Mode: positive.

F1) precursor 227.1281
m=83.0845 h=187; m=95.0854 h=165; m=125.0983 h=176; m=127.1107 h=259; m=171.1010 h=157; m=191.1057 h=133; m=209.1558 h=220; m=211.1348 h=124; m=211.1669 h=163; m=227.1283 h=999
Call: The ion is C12H19O4+. Eluted at 4.7 min.

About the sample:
Listed for the study as a whole: Homo sapiens, environmental samples
MS platform: maXis
Preparation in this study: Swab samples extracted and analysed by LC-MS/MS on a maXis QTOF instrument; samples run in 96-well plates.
Sample: material: house floor surface
Dataset: Amazon skin and environmental samples
